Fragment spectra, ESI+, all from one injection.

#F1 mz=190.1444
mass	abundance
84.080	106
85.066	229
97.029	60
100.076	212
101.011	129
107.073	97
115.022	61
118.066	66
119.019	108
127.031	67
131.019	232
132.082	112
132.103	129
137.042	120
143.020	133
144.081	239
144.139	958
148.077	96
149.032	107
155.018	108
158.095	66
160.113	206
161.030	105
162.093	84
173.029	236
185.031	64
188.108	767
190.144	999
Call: Mass differences fit CH2O2 to 144.139. Peaks explained: 144.139 C8H18NO+, 100.076 C5H10NO+, 85.066 C5H9O+. C9H20NO3+; most likely C9H19NO3 as [M+H]+. No structure assigned. RT = 17 s

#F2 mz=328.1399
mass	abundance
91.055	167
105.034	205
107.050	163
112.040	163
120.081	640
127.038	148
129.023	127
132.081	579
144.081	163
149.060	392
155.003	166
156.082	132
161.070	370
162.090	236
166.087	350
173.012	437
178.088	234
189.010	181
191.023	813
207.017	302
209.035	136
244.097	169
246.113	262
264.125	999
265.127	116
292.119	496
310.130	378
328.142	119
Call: Mass differences fit H2O to 310.130, 2 H2O to 292.119, CH2O2 + H2O to 264.125, C6H10O5 to 166.087. Assigned ions: 310.130 C15H20NO6+, 292.119 C15H18NO5+, 264.125 C14H18NO4+, 149.060 C9H9O2+, 132.081 C9H10N+, 120.081 C8H10N+. C15H22NO7+; most likely C15H21NO7 as [M+H]+. No structure assigned. (p = 0.84). RT = 30 s

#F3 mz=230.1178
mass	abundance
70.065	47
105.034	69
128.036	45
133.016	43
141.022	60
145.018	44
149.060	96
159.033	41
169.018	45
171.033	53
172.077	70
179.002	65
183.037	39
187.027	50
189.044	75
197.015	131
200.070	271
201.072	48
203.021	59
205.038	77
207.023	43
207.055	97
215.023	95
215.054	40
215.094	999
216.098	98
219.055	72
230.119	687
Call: Best ion formula, uncertain: C14H16NO2+. (p = 0.83). RT = 47 s

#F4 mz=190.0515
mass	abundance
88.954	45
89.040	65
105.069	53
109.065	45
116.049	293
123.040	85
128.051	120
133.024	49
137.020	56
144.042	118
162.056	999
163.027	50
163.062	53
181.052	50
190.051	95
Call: Mass differences fit CO to 162.056. Likely Kynurenic acid, O=C(O)c1cc(=O)c2ccccc2[nH]1 (C10H7NO3, [M+H]+). (p = 0.76). RT = 71 s.
Structure candidates for C10H7NO3 [M+H]+, most likely first: Kynurenic acid, O=C(O)c1cc(=O)c2ccccc2[nH]1: 76%; 8-hydroxy-2-quinolinecarboxylic acid, O=C(O)c1ccc2cccc(O)c2n1: 5%; something else: 19%

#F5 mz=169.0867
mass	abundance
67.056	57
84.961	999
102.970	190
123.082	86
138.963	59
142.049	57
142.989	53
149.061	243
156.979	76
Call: Best ion formula, uncertain: C9H13O3+. Another ion of the same compound would help confirm this. Much of the strong signal is not assigned to this ion. RT = 138 s

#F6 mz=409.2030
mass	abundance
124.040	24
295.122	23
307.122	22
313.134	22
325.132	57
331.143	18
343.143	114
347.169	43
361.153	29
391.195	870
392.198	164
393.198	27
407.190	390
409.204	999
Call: Mass differences fit H2O to 391.195. No confident formula. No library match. RT = 162 s

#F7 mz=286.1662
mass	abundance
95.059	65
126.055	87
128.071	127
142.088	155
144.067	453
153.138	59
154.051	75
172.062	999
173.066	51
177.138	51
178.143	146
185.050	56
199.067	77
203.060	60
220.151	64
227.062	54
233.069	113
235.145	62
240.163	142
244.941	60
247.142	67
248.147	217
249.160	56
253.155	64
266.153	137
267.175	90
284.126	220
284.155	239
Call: Mass differences fit CH2O2 to 240.163. C14H24NO5+; most likely C14H23NO5 as [M+H]+. No structure assigned. A better scan would help confirm this. (p = 0.90). RT = 164 s

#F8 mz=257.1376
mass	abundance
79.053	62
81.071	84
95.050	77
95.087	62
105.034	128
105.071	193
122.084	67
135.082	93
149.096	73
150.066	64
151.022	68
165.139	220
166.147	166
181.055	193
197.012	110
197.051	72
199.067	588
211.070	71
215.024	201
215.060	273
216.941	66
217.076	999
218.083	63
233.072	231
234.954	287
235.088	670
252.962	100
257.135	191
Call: By mass alone: 165.139 C10H17N2+, 95.087 C7H11+, 81.071 C6H9+. No confident formula. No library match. RT = 183 s

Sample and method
Species: Homo sapiens
MS platform: impact
Sample: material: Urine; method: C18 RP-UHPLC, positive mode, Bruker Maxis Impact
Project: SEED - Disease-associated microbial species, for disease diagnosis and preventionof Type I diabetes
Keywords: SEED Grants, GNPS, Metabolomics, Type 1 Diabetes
